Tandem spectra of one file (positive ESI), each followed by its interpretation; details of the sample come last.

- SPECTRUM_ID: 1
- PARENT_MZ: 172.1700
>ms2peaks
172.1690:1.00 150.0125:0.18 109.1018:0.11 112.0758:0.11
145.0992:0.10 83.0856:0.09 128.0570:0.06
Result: Tentative composition C10H22NO+. Elutes at 201 s.

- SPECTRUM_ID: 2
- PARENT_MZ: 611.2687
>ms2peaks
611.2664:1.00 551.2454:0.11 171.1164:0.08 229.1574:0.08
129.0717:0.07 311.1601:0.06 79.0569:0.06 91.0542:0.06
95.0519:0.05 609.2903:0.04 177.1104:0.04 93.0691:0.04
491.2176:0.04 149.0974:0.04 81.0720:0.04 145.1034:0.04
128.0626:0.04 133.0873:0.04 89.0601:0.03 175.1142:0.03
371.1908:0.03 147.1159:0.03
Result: Tentative composition C28H44NaO13+. Elutes at 197 s.

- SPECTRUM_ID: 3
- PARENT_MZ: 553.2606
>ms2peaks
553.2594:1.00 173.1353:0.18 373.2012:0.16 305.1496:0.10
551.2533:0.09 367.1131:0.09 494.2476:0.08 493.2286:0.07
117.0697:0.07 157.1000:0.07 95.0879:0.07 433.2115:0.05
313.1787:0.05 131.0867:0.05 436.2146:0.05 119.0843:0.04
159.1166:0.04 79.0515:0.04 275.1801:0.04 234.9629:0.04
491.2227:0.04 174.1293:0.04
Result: Composition C26H42NaO11+; not identified further. This scan alone may not settle the call. Elutes at 205 s.

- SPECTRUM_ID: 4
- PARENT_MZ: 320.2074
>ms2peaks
123.1166:1.00[C9H15+] 183.1390:0.45[C11H19O2+] 163.1460:0.34 243.1579:0.34[C13H23O4+]
124.1222:0.32 179.1434:0.29[C12H19O+] 81.0717:0.26 261.1425:0.21
99.0803:0.15[C6H11O+] 184.1479:0.13 141.1263:0.13 263.1570:0.11
79.0555:0.11 176.1414:0.10 121.1024:0.09 235.1035:0.08
225.1712:0.07 186.0372:0.07 111.1195:0.06 160.0347:0.06
209.1578:0.06 135.0743:0.06
Result: Likely formula C15H26O6 ([M+NH4]+, ion C15H30NO6+). This scan alone may not settle the call. (p = 0.88). Elutes at 204 s.

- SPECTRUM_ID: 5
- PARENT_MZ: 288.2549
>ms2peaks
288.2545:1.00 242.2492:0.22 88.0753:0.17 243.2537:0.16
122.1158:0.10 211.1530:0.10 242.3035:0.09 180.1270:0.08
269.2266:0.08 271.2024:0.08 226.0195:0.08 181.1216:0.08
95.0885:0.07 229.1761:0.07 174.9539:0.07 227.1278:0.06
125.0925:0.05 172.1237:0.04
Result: Composition C16H34NO3+; not identified further. This scan alone may not settle the call. Elutes at 204 s.

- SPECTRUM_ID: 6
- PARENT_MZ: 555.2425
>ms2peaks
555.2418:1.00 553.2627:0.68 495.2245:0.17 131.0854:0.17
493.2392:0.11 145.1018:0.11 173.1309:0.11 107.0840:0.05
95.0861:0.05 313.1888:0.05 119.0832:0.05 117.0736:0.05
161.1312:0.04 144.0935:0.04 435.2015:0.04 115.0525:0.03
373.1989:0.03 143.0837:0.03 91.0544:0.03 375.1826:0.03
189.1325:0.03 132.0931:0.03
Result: By mass alone: 145.1018 C11H13+, 131.0854 C10H11+, 95.0861 C7H11+. Elutes at 201 s.

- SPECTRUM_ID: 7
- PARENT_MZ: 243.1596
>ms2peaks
123.1163:1.00[C9H15+] 81.0702:0.39[C6H9+] 124.1194:0.30 83.0505:0.22
97.1073:0.17 212.0930:0.15 125.0922:0.10 147.1073:0.10
199.1641:0.09 243.1571:0.09[precursor] 141.0718:0.07 82.0698:0.07
165.1205:0.04
Result: Likely formula C13H22O4 ([M+H]+, ion C13H23O4+). This scan alone may not settle the call. (p = 0.87). Elutes at 201 s.

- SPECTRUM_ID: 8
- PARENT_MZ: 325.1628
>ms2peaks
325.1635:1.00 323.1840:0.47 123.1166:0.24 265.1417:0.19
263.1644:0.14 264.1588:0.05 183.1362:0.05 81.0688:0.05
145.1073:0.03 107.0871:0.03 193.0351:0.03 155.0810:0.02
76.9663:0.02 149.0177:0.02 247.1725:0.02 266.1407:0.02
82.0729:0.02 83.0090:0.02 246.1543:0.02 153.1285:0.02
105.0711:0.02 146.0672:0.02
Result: Tentative composition C15H26NaO6+. This scan alone may not settle the call. Elutes at 202 s.

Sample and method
Species: Homo sapiens
Instrument: maXis
Extract: 90% ethanol-water
Material: feces (swab extract)
Data set: AMG Veg 500 09222016
Repository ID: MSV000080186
